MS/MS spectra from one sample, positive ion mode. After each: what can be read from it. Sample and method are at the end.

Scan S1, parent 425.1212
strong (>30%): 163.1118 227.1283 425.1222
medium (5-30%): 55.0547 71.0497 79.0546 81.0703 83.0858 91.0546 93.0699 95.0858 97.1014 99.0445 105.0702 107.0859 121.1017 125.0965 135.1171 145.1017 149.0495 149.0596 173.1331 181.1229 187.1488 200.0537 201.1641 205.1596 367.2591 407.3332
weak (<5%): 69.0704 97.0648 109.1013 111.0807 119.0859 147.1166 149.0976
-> Ranked ion formulas (unconfirmed): C16H26O11P+ 0.64; C21H22NaO8+ 0.27. If C16H26O11P+: fragments: 227.1283 C12H19O4+, 163.1118 C11H15O+, 149.0596 C9H9O2+, 135.1171 C10H15+. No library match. tR 4.2 min.

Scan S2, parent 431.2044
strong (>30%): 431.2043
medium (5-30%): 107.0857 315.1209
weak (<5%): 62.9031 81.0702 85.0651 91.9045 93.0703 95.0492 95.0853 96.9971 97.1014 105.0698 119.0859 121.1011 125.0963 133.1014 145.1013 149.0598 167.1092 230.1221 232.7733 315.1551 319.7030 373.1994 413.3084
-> Ion formula probably C22H32NaO7+. A better scan would help confirm this. tR 4.2 min.

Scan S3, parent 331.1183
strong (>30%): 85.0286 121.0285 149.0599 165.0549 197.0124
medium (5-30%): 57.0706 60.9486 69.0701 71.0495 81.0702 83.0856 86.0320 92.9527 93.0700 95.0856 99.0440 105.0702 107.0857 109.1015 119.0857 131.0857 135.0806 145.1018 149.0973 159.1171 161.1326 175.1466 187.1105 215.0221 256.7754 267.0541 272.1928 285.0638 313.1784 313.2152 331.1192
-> Ion formula probably C18H19O6+. A better scan would help confirm this. tR 4.2 min.

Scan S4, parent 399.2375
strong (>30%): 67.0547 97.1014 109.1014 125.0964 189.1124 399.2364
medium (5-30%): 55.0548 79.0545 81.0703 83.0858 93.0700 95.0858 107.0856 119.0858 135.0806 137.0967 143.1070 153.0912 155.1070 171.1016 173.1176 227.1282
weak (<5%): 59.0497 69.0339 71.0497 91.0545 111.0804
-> Fragment formulas: 125.0964 C8H13O+, 109.1014 C8H13+, 97.1014 C7H13+, 67.0547 C5H7+. C21H35O7+; most likely C21H34O7 as [M+H]+. No structure assigned. tR 4.2 min.

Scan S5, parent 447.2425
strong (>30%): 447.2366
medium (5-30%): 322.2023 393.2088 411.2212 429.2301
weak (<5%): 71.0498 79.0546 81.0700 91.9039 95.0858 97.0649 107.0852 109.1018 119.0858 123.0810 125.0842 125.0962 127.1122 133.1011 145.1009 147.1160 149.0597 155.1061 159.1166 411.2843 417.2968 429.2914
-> Mass differences fit 2 H2O to 411.2212. By mass alone: 133.1011 C10H13+, 125.0962 C8H13O+, 95.0858 C7H11+. No formula scored well. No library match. tR 4.3 min.

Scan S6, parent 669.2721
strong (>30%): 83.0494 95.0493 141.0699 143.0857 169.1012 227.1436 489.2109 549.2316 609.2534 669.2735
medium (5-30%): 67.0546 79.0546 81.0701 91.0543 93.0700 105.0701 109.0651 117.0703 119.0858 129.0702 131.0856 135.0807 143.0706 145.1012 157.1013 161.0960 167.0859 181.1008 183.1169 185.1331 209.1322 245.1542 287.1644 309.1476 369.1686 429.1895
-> C30H46NaO15+; most likely C30H46O15 as [M+Na]+. No structure assigned. Another ion of the same compound would help confirm this. tR 4.3 min.

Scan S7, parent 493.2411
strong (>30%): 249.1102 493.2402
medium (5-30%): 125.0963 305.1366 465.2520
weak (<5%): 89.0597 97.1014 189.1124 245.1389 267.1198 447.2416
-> Peaks explained: 305.1366 C15H22NaO5+, 249.1102 C12H18NaO4+, 189.1124 C9H17O4+, 125.0963 C8H13O+. Ion formula probably C24H38NaO9+. tR 4.3 min.

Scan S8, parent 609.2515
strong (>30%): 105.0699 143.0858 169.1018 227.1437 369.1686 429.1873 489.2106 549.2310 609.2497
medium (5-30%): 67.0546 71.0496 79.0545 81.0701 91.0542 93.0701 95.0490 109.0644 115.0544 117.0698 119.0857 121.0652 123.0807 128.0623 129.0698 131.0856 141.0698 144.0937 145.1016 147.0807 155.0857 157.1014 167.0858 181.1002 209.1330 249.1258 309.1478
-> Mass differences fit C2H4O2 to 549.2310, C6H12O6 to 429.1873. Peaks explained: 227.1437 C16H19O+, 143.0858 C11H11+. C28H42NaO13+; most likely C28H42O13 as [M+Na]+. No structure assigned. tR 4.3 min.

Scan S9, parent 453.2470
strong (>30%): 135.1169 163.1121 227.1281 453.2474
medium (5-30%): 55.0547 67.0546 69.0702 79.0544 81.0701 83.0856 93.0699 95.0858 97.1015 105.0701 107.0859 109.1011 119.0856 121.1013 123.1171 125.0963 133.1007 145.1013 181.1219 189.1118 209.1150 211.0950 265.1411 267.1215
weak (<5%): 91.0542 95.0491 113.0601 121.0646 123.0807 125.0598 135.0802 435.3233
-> The ion at 227.1281 would be the monomer if this is a proton-bound dimer. By mass alone: 163.1121 C11H15O+, 135.1169 C10H15+, 125.0963 C8H13O+. Ranked ion formulas (unconfirmed): C22H38NaO8+ 0.11. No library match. tR 4.3 min.

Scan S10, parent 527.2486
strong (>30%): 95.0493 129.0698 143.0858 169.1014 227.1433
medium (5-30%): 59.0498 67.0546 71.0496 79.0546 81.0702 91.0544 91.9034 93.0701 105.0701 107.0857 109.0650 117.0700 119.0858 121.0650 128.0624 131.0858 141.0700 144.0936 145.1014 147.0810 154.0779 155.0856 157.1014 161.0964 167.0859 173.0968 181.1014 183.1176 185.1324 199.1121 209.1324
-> Main product ions: 227.1433 C16H19O+, 95.0493 C6H7O+. C26H39O11+; most likely C26H38O11 as [M+H]+. No structure assigned. tR 4.3 min.

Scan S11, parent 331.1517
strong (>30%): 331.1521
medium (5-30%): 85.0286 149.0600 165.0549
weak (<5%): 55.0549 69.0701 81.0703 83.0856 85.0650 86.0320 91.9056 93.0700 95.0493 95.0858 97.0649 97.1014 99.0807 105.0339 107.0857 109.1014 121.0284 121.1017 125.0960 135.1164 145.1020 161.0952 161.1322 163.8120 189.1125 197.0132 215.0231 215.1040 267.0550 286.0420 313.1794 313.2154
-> C17H24NaO5+; most likely C17H24O5 as [M+Na]+. No structure assigned. A better scan would help confirm this. tR 4.3 min.

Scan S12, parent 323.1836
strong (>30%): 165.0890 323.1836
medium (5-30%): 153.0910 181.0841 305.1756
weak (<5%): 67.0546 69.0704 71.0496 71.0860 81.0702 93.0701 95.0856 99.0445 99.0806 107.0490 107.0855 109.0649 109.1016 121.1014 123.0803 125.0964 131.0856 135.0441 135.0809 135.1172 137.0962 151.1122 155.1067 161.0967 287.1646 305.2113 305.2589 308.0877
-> By mass alone: 107.0855 C8H11+, 95.0856 C7H11+, 71.0860 C5H11+. Ranked ion formulas (unconfirmed): C16H28NaO5+ 0.24. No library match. tR 4.3 min.

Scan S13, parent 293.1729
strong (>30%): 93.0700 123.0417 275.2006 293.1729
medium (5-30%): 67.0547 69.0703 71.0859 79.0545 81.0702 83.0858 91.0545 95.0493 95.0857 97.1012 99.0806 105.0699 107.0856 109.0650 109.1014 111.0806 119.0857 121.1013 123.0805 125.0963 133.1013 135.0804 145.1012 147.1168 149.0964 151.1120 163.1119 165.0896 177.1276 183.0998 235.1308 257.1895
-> Ion formula probably C15H26NaO4+. This spectrum alone may not be enough to confirm it. tR 4.3 min.

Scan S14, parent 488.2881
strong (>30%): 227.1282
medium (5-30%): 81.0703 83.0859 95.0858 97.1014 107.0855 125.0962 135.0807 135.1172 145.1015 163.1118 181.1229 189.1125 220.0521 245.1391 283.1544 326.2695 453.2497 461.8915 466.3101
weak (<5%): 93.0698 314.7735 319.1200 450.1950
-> By mass alone: 163.1118 C11H15O+, 135.1172 C10H15+, 125.0962 C8H13O+. No formula scored well. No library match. tR 4.3 min.

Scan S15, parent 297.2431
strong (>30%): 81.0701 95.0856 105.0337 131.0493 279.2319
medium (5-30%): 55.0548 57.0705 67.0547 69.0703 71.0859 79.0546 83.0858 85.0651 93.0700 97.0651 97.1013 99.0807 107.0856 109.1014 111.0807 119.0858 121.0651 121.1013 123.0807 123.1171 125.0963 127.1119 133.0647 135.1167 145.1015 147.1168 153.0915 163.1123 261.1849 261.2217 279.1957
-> Mass differences fit H2O to 279.2319, 2 H2O to 261.2217. Peaks explained: 279.2319 C18H31O2+, 105.0337 C7H5O+, 99.0807 C6H11O+, 95.0856 C7H11+, 81.0701 C6H9+, 71.0859 C5H11+. Composition C18H33O3+; not identified further. tR 4.3 min.

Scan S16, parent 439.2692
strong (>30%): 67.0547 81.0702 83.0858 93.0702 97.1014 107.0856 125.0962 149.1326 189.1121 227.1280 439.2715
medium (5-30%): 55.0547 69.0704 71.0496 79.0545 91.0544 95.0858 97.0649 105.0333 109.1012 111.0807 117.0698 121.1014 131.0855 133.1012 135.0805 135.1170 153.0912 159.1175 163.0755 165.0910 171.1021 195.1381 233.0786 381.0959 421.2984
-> Main product ions: 125.0962 C8H13O+, 97.1014 C7H13+. Ion formula probably C24H39O7+. tR 4.4 min.

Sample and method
Species: Homo sapiens
Mass spectrometer: Q Exactive
Time: day 14
Method: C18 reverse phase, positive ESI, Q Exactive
Clinical group: Staphylococcus aureus device infection
Treatment: bacteriophage therapy with antibiotics
Material: feces swab
Extract: ethanol-water (9:1)
Project: Bacteriophage
